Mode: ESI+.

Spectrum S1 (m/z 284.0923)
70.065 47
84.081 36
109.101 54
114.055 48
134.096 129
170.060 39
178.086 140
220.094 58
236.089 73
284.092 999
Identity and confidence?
Losses from the precursor: CH4S to 236.089. Ion C11H19NNaO4S+, likely [M+Na]+ of C11H19NO4S; structure open. Another ion of the same compound would help confirm this. Retention 2.5 min.

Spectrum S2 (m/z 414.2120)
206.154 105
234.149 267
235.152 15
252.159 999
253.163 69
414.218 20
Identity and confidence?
Losses from the precursor: C6H10O5 to 252.159, C6H12O6 to 234.149. Main product ions: 252.159 C14H22NO3+, 234.149 C14H20NO2+. Tentative composition C20H32NO8+. Retention 2.5 min.

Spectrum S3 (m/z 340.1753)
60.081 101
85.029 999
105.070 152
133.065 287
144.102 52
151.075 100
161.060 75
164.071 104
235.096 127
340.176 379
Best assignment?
A weak lead: CAR 10:4;O2, C17H25NO6, [M+H]+. Retention 2.5 min.

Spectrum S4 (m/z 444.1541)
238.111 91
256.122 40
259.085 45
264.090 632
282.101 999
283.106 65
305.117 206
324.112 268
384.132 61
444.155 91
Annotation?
Losses from the precursor: C6H10O5 to 282.101, C6H12O6 to 264.090. Retention 2.6 min.

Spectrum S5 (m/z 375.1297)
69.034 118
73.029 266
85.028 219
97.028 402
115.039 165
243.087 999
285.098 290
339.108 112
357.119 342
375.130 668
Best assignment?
Losses from the precursor: H2O to 357.119, 2 H2O to 339.108, C5H8O4 to 243.087. Ion C17H19N4O6+, likely [M+H]+ of C17H18N4O6; structure open. Likely class: Pteridines and derivatives. Retention 2.6 min.
Candidates for C17H18N4O6 [M+H]+, with the chance of each: Vitamin B2 aldehyde, Cc1cc2nc3c(=O)[nH]c(=O)nc-3n(CC(O)C(O)C(O)C=O)c2cc1C 0.30 | Cc1cc2nc3c(=O)[nH]c(=O)nc-3n(CC3OC(O)C(O)C3O)c2cc1C 0.14 | something else 0.56

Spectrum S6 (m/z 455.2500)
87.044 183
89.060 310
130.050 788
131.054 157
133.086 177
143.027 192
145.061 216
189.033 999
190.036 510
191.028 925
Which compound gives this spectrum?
Tentative composition C20H39O11+. This scan alone may not settle the call. Much of the strong signal is not assigned to this ion. Retention 2.6 min.

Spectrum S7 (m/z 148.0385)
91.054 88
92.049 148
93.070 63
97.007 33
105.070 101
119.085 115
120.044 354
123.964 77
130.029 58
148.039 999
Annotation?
Losses from the precursor: H2O to 130.029, CO to 120.044. Tentative composition C8H6NO2+. The call may need more than this one scan. Retention 2.6 min.
Candidates for C8H5NO2 [M+H]+, with the chance of each: Isatin, O=C1C(O)=Nc2ccccc21 0.14 | Phthalimide, O=C1N=C(O)c2ccccc21 0.03 | something else 0.83

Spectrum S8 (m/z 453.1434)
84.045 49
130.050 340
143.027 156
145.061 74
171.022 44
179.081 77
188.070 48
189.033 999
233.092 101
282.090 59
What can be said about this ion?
Ion C19H25N4O7S+, likely [M+H]+ of C19H24N4O7S; structure open. Retention 2.6 min.
Candidates for C19H24N4O7S [M+H]+, with the chance of each: CC(=O)NC(CCC(=O)NC(CSC=Nc1ccccc1)C(=O)NCC(=O)O)C(=O)O (in silico) 0.18 | something else 0.82

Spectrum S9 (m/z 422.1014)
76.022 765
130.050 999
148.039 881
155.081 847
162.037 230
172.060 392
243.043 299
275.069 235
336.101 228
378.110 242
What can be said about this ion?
Losses from the precursor: C3H2O3 to 336.101. Formula candidates: C18H20N3O7S+, score 0.84. If right, neutral C18H19N3O7S, [M+H]+. Under C18H20N3O7S+: main product ions: 172.060 C7H10NO4+, 162.037 C9H8NS+, 155.081 C7H11N2O2+, 148.039 C8H6NO2+, 130.050 C5H8NO3+, 76.022 C2H6NS+. Retention 2.7 min.

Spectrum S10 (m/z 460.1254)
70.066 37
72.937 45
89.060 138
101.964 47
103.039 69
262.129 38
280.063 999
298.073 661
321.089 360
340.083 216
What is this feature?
Losses from the precursor: C6H10O5 to 298.073, C6H12O6 to 280.063. Fragments with one fitting formula: 103.039 C4H7O3+, 89.060 C4H9O2+. Formula candidates: C17H29NNaO8P2+, score 0.13. Retention 2.7 min.

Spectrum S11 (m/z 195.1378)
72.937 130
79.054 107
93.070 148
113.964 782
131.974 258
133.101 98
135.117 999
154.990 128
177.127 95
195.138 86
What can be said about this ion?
Losses from the precursor: C2H4O2 to 135.117. Ion C12H19O2+, likely [M+H]+ of C12H18O2; structure open. Much of the strong signal is not assigned to this ion. Retention 2.7 min.

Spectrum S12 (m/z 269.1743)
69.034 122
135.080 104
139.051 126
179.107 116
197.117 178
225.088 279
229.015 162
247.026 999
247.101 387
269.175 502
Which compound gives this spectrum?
Fragments with one fitting formula: 135.080 C9H11O+, 69.034 C4H5O+. Retention 2.7 min.

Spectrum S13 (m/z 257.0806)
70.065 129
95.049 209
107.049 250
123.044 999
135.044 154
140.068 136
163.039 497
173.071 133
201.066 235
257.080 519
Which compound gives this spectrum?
Fragments with one fitting formula: 123.044 C7H7O2+, 107.049 C7H7O+, 95.049 C6H7O+. Retention 2.7 min.

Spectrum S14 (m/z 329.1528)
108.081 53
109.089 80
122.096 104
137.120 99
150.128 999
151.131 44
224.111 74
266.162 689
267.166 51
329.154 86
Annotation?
Fragments with one fitting formula: 150.128 C10H16N+, 122.096 C8H12N+, 108.081 C7H10N+. Formula candidates: C15H25N2O4S+, score 0.47. Retention 2.7 min.

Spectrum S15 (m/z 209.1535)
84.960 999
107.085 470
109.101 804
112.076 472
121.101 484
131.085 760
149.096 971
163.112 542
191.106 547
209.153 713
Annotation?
Losses from the precursor: C2H6O to 163.112. Fragments with one fitting formula: 163.112 C11H15O+, 149.096 C10H13O+, 109.101 C8H13+. Retention 2.8 min.

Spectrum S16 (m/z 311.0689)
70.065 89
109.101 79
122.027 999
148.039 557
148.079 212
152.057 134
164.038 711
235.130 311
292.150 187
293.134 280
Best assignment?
Ion C13H15N2O5S+, likely [M+H]+ of C13H14N2O5S; structure open. Another ion of the same compound would help confirm this. Retention 2.8 min.

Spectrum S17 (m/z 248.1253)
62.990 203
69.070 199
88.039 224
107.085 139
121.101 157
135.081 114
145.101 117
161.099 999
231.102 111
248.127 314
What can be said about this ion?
Tentative composition C12H19NNaO3+. Another ion of the same compound would help confirm this. Retention 2.8 min.

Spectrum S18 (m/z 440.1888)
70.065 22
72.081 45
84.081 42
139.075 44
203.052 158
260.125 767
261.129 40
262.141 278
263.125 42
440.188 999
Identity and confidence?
Losses from the precursor: C6H12O6 to 260.125. Fragments with one fitting formula: 84.081 C5H10N+, 72.081 C4H10N+. Formula candidates: C19H31NNaO9+, score 0.27. Retention 2.8 min.

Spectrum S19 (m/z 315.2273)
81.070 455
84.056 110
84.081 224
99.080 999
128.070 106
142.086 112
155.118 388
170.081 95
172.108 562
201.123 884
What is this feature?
Tentative composition C16H31N2O4+. Retention 2.8 min.

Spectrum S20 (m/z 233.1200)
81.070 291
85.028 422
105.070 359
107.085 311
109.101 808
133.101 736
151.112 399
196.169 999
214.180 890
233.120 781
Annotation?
Tentative composition C11H21O3S+. The call may need more than this one scan. Retention 2.8 min.

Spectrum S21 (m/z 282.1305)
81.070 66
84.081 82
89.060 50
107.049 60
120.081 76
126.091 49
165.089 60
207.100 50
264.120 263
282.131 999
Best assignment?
Losses from the precursor: H2O to 264.120, C2H5NO2 to 207.100. Tentative composition C12H21NNaO5+. Another ion of the same compound would help confirm this. Retention 2.8 min.

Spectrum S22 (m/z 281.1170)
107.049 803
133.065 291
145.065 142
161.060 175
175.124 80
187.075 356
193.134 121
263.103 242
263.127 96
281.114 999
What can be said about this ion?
Fragments with one fitting formula: 107.049 C7H7O+. Formula candidates: C18H17O3+, score 0.95. Retention 2.9 min.

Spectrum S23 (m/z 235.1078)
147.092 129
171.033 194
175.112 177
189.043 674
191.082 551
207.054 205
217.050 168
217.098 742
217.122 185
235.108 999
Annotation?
Losses from the precursor: H2O to 217.098. Tentative composition C12H15N2O3+. The call may need more than this one scan. Retention 2.9 min.

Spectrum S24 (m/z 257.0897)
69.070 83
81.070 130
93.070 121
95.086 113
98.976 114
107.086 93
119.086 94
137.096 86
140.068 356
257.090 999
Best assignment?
Fragments with one fitting formula: 95.086 C7H11+, 93.070 C7H9+, 81.070 C6H9+. Retention 2.9 min.

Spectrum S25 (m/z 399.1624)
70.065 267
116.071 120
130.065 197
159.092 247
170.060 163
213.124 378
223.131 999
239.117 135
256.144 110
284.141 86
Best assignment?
Losses from the precursor: C6H8O6 to 223.131. Fragments with one fitting formula: 159.092 C10H11N2+, 130.065 C9H8N+, 70.065 C4H8N+. Formula candidates: C15H23N6O7+, score 0.10. Retention 2.9 min.

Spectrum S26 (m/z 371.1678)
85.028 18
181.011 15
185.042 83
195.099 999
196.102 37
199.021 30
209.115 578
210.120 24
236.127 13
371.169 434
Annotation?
Losses from the precursor: C6H10O5 to 209.115. Formula candidates: C16H28NaO8+, score 0.34. Retention 2.9 min.

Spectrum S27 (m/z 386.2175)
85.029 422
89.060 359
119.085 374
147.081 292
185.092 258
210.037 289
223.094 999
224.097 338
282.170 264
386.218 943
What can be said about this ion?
Fragments with one fitting formula: 119.085 C9H11+, 89.060 C4H9O2+, 85.029 C4H5O2+. Retention 2.9 min.

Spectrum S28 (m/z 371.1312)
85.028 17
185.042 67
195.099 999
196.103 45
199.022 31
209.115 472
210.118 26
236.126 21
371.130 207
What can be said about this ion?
Losses from the precursor: C6H8O6 to 195.099. Tentative composition C15H24NaO9+. Retention 2.9 min.

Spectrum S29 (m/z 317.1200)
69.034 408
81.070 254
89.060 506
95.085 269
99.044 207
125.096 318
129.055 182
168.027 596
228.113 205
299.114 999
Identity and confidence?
Fragments with one fitting formula: 125.096 C8H13O+, 89.060 C4H9O2+, 69.034 C4H5O+. Retention 3.0 min.

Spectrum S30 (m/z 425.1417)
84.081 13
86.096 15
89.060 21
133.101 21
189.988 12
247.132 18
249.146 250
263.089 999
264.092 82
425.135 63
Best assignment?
Losses from the precursor: C6H10O5 to 263.089. Fragments: 263.089 C12H16NaO5+, 249.146 C13H22NaO3+. Tentative composition C18H26NaO10+. Retention 3.0 min.

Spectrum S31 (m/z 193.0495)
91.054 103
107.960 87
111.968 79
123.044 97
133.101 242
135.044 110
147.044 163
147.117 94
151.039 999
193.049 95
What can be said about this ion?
Losses from the precursor: C2H2O to 151.039, CH2O2 to 147.044. Ion C10H9O4+, likely [M+H]+ of C10H8O4; structure open. Retention 3.0 min.

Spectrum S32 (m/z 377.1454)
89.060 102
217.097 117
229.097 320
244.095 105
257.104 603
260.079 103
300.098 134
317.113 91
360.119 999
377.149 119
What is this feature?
Losses from the precursor: NH3 to 360.119. [M+H]+ of C17H20N4O6, probably Riboflavin, Cc1cc2nc3c(=O)[nH]c(=O)nc-3n(CC(O)C(O)C(O)CO)c2cc1C. Likely class: Pteridines and derivatives. Retention 3.0 min.
Candidates for C17H20N4O6 [M+H]+, with the chance of each: Riboflavin, Cc1cc2nc3c(=O)[nH]c(=O)nc-3n(CC(O)C(O)C(O)CO)c2cc1C 0.82 | something else 0.18

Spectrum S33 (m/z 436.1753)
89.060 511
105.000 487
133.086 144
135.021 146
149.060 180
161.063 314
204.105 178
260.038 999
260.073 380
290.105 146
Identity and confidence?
Ion C17H30N3O8S+, likely [M+H]+ of C17H29N3O8S; structure open. Likely class: Carboxylic acids and derivatives. This scan alone may not settle the call. Retention 3.0 min.
Candidates for C17H29N3O8S [M+H]+, with the chance of each: CCCCOC(=O)CCSCC(NC(=O)CCC(N)C(=O)O)C(=O)NCC(=O)O (in silico) 0.17 | something else 0.83

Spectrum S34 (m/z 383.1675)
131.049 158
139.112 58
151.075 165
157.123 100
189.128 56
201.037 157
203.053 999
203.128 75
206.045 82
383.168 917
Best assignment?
Ion C17H28NaO8+, likely [M+Na]+ of C17H28O8; structure open. Retention 3.1 min.

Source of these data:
Sample origin: Mus musculus
Instrument: Q Exactive
Study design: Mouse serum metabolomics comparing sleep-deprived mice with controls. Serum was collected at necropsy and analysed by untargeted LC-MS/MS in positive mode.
Sample: material: serum; treatment: control (no sleep deprivation); method: C18 reverse phase, positive mode, Q Exactive; extract: methanol-water (4:1); health: healthy; strain: C57BL/6N
Data set: ONR Primary - plasma
